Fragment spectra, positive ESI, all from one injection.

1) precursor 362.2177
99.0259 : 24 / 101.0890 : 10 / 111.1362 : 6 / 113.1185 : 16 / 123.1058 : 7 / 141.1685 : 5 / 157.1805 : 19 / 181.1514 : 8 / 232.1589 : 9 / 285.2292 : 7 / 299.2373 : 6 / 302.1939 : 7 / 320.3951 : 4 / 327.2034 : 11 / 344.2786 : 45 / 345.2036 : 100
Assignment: Ion formula C17H32NO7+; adduct and structure open. This scan alone may not settle the call. Observed at 547 s.

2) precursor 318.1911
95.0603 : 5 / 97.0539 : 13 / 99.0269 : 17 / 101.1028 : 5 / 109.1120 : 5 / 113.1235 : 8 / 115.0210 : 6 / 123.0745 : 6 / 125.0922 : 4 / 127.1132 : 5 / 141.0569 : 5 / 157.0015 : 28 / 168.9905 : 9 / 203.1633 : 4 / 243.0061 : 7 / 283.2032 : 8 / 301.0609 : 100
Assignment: Ion formula C15H28NO6+; adduct and structure open. This scan alone may not settle the call. Much of the strong signal is not assigned to this ion. Observed at 539 s.

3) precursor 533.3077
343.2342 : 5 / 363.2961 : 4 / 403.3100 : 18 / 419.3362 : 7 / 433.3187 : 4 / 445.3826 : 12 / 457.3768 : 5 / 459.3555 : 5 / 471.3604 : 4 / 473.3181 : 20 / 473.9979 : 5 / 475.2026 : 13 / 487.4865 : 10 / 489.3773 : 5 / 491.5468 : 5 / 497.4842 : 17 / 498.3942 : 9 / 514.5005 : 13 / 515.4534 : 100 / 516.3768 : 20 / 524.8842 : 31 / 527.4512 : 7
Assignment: Ion formula probably C28H46NaO8+. This scan alone may not settle the call. Observed at 533 s.

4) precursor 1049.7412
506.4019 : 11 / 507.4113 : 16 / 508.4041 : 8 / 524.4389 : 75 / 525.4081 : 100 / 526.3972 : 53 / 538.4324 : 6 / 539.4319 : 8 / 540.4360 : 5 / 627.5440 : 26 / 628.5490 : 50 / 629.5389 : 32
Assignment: Ion formula C52H109N2O14P2+; adduct and structure open. What was isolated is the M+2 isotope of that ion. Observed at 554 s.

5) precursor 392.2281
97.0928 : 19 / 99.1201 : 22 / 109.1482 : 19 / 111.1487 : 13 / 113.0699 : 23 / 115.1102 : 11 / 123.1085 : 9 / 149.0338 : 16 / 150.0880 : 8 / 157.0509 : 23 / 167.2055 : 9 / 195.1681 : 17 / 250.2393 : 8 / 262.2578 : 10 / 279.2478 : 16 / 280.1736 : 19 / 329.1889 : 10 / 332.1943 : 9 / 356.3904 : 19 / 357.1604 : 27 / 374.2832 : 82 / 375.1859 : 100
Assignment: Ion formula probably C18H34NO8+. This scan alone may not settle the call. Observed at 543 s.

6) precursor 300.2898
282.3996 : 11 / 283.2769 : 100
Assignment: Ion formula C18H38NO2+; adduct and structure open. This scan alone may not settle the call. Much of the strong signal is not assigned to this ion. Observed at 535 s.

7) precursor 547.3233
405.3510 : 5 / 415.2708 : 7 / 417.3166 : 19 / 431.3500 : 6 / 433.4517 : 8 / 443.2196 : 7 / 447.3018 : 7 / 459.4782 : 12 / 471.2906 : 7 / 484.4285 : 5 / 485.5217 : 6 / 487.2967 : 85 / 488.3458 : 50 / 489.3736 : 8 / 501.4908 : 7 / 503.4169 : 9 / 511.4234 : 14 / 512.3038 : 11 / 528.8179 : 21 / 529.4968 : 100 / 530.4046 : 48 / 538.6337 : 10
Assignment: Ion formula probably C29H48NaO8+. Observed at 539 s.

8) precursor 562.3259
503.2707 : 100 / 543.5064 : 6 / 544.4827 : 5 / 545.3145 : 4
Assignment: Ion formula C26H54KNO7P+; adduct and structure open. This scan alone may not settle the call. Much of the strong signal is not assigned to this ion. Observed at 554 s.

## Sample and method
Instrument: LTQ Velos ETD
Method: LC-MS/MS lipidomics positive mode
Run type: pooled QC
Study: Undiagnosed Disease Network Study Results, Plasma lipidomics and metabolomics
